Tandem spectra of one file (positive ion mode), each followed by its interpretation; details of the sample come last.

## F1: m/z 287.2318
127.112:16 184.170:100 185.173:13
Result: Likely carboxymethyl-dimethyl-[3-(octanoylamino)propyl]azanium, CCCCCCCC(=O)NCCC[N+](C)(C)CC(=O)[O-] (C15H30N2O3, [M+H]+). Confidence 0.82. Elutes at 210 s.
Structure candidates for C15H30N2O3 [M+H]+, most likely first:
82% carboxymethyl-dimethyl-[3-(octanoylamino)propyl]azanium, CCCCCCCC(=O)NCCC[N+](C)(C)CC(=O)[O-]
18% none of these
Peak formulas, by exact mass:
127.112 C8H15O+
184.170 C11H22NO+

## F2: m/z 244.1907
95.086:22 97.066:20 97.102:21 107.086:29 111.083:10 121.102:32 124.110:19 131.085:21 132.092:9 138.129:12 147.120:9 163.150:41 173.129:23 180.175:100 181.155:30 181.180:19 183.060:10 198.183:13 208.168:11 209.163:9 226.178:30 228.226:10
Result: Best ion formula, uncertain: C13H26NO3+. A better scan would help confirm this. Elutes at 257 s.

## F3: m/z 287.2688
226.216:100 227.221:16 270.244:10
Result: Ion C16H35N2O2+, likely [M+H]+ of C16H34N2O2; structure open. A better scan would help confirm this. Confidence 0.84. Elutes at 284 s.
Structure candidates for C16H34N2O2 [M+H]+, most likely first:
32% N-[2-(2-hydroxyethylamino)ethyl]dodecanamide, CCCCCCCCCCCC(=O)NCCNCCO
68% none of these
Peak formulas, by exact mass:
226.216 C14H28NO+ (C2H7NO lost)
270.244 C16H32NO2+ (NH3 lost)

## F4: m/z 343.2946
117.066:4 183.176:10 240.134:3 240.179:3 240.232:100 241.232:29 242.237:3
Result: Best ion formula, uncertain: C19H39N2O3+. A better scan would help confirm this. Confidence 0.73. Elutes at 291 s.
Peak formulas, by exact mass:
240.232 C15H30NO+

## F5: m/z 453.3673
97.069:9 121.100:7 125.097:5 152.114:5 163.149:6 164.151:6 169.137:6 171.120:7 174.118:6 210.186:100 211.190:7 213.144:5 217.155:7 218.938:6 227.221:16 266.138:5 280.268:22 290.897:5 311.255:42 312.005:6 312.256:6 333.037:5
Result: Best ion formula, uncertain: C26H49N2O4+. A better scan would help confirm this. Confidence 0.66. Elutes at 340 s.
Peak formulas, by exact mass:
125.097 C8H13O+
163.149 C12H19+
210.186 C13H24NO+
217.155 C10H21N2O3+

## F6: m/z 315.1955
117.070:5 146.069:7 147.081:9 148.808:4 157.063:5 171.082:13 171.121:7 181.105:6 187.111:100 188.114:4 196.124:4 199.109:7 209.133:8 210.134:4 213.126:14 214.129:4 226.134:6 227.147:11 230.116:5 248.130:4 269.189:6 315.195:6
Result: Best ion formula, uncertain: C20H27O3+. A better scan would help confirm this. Elutes at 350 s.

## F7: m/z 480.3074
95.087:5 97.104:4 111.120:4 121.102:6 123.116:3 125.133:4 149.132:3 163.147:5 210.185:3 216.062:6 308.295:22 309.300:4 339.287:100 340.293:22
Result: The ion is C23H47NO7P+. A better scan would help confirm this. Elutes at 365 s.

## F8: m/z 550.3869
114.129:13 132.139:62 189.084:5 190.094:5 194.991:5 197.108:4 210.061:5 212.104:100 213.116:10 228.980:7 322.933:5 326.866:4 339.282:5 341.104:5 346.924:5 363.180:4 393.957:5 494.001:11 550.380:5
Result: Tentatively the lipid LPC 20:1 (C28H56NO7P, [M+H]+). Confidence 0.53. Elutes at 376 s.
Peak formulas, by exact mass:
132.139 C7H18NO+
212.104 C11H16O4+•

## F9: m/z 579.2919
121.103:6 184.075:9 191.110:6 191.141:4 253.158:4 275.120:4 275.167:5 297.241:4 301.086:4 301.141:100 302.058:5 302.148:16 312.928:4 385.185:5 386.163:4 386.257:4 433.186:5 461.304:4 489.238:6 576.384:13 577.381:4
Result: Best ion formula, uncertain: C32H44NaO8+. Confidence 0.86. Elutes at 386 s.
Peak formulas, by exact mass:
253.158 C18H21O+
301.086 C20H13O3+
301.141 C16H22NaO4+
302.148 C16H23NaO4+•
433.186 C23H29O8+

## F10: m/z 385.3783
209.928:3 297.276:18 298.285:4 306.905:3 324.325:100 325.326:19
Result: Ion C23H49N2O2+, likely [M+H]+ of C23H48N2O2; structure open. A better scan would help confirm this. Confidence 0.72. Elutes at 401 s.
Structure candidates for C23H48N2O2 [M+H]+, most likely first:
47% N,N-dimethyl-3-(octadecanoylamino)propan-1-amine oxide, CCCCCCCCCCCCCCCCCC(=O)NCCC[N+](C)(C)[O-]
4% CC(C)CCCCCCCCCCCCCCC(=O)NCCC[N+](C)(C)[O-]
49% none of these
Peak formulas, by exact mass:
324.325 C21H42NO+ (C2H7NO lost)

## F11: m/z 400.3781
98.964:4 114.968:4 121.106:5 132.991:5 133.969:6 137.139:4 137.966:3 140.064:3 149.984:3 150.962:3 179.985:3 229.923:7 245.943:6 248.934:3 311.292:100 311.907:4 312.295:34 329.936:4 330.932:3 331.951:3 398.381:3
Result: Best ion formula, uncertain: C24H50NO3+. A better scan would help confirm this. Elutes at 427 s.

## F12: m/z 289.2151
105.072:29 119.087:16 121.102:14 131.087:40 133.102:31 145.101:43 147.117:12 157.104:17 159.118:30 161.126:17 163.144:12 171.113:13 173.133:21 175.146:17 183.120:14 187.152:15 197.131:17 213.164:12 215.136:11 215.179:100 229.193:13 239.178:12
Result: Best ion formula, uncertain: C19H29O2+. A better scan would help confirm this. Elutes at 443 s.

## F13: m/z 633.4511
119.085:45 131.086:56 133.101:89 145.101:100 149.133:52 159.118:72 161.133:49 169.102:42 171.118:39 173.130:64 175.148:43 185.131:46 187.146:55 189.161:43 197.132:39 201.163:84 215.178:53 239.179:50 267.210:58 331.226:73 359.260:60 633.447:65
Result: Small ions: 171.118 C13H15+, 161.133 C12H17+, 149.133 C11H17+, 145.101 C11H13+, 133.101 C10H13+, 131.086 C10H11+. No formula scored well. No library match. Elutes at 474 s.

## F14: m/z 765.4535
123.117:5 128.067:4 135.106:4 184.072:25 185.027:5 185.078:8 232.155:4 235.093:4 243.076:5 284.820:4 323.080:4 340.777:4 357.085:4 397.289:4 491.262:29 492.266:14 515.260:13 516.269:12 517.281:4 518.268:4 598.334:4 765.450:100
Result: Small ions: 123.117 C9H15+. No formula scored well. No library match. Elutes at 486 s.

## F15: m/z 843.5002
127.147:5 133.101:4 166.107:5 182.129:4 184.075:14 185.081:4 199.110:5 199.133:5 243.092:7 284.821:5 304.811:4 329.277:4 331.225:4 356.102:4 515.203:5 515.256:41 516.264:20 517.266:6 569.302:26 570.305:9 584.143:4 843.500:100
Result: Small ions: 133.101 C10H13+. No formula scored well. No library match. Elutes at 510 s.

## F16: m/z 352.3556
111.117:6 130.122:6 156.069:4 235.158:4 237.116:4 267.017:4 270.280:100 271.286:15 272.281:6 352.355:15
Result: Ion C23H46NO+, likely [M+H]+ of C23H45NO; structure open. Confidence 0.90. Elutes at 512 s.
Structure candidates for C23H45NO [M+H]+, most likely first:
25% N-cyclohexylheptadecanamide, CCCCCCCCCCCCCCCCC(=O)NC1CCCCC1
4% CCCCCCCCCCCCCCCC(=O)N(C)C1CCCCC1 (in silico)
71% none of these
Peak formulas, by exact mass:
111.117 C8H15+
270.280 C17H36NO+ (C6H10 lost)
352.355 C23H46NO+ precursor

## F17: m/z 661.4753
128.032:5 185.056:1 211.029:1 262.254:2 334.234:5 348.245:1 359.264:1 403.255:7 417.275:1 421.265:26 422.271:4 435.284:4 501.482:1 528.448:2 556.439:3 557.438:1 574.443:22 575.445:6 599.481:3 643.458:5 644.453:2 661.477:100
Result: Ion C36H66N2NaO7+, likely [M+Na]+ of C36H66N2O7; structure open. Elutes at 533 s.

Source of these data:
Source given for the study: Coral
Instrument: Q Exactive
Data set: Coral Organelles
